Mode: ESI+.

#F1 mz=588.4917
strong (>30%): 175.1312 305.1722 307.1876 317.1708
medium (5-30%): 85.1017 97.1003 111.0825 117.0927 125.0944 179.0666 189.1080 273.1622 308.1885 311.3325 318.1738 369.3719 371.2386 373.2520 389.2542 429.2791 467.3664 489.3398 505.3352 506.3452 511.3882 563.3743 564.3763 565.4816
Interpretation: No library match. No formula scored well. Small ions: 97.1003 C7H13+, 85.1017 C6H13+. RT = 528 s

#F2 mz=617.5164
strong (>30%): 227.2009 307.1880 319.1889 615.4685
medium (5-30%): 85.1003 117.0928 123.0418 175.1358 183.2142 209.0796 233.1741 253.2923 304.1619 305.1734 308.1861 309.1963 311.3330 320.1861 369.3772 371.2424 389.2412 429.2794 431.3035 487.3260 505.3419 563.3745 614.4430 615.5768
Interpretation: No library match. No formula scored well. Small ions: 85.1003 C6H13+. RT = 561 s

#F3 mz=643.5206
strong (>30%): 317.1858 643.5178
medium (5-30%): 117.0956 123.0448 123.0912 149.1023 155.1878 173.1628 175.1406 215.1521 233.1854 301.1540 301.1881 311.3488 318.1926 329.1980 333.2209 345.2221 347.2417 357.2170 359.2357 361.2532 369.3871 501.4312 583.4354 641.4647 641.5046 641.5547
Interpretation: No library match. No formula scored well. Small ions: 123.0912 C7H11N2+, 123.0448 C7H7O2+. RT = 584 s

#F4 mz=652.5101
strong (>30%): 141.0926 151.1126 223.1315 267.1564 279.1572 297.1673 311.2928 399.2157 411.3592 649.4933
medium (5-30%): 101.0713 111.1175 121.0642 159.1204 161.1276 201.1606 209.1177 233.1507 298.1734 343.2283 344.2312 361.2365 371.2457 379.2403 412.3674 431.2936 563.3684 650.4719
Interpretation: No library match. No formula scored well. Small ions: 151.1126 C10H15O+, 111.1175 C8H15+, 101.0713 C4H9N2O+. RT = 541 s

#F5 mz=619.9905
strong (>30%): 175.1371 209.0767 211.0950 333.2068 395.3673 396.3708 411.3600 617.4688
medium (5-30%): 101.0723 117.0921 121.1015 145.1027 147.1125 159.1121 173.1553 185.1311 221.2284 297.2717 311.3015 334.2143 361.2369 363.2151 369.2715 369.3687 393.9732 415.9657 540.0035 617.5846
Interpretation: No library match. No formula scored well. Small ions: 147.1125 C6H15N2O2+, 121.1015 C9H13+, 117.0921 C6H13O2+. RT = 549 s

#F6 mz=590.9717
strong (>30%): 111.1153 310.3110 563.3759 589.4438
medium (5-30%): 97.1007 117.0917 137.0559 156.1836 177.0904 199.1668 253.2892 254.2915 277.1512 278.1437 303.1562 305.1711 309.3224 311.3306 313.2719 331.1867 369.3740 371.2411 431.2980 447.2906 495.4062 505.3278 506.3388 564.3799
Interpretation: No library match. No formula scored well. Small ions: 117.0917 C6H13O2+, 97.1007 C7H13+. RT = 541 s

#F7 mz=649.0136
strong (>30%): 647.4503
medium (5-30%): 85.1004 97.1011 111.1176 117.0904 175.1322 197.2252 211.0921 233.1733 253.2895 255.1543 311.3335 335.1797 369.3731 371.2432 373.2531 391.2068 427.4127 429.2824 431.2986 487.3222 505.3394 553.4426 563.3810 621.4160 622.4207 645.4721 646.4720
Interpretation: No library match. No formula scored well. Small ions: 111.1176 C8H15+, 97.1011 C7H13+, 85.1004 C6H13+. RT = 559 s

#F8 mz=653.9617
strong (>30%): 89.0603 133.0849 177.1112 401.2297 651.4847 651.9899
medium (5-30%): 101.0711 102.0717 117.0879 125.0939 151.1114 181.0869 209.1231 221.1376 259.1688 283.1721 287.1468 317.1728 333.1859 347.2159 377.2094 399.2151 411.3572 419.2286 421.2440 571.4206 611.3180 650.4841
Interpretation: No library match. No formula scored well. Small ions: 101.0711 C4H9N2O+, 89.0603 C4H9O2+. RT = 519 s

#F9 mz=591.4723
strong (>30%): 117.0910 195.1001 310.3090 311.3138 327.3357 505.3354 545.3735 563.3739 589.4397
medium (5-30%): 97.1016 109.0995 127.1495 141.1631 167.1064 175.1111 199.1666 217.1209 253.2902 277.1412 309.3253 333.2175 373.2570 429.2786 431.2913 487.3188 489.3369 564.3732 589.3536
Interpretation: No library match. No formula scored well. Small ions: 141.1631 C10H21+, 97.1016 C7H13+. RT = 540 s

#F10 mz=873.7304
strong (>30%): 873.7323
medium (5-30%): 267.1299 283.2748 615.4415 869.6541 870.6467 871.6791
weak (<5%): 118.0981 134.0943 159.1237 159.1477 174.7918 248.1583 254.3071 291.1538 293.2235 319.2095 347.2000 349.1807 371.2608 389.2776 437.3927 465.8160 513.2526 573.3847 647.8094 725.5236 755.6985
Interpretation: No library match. No formula scored well. Small ions: 159.1237 C6H15N4O+, 118.0981 C4H12N3O+. RT = 579 s

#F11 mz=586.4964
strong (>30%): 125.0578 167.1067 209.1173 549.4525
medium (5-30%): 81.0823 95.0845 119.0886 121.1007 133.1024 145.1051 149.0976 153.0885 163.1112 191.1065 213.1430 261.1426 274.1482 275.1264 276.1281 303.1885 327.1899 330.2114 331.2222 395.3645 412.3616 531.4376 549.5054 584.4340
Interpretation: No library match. No formula scored well. Small ions: 121.1007 C9H13+. RT = 559 s

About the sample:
Organism: Homo sapiens
Instrument: maXis
Treatment: immunosuppressant therapy after organ transplant
Material: hand skin swab
Method: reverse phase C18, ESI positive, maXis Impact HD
Side: Left
Time: lab visit
Clinical group: transplant recipients, chronic illness
Extract: methanol 100%
Dataset: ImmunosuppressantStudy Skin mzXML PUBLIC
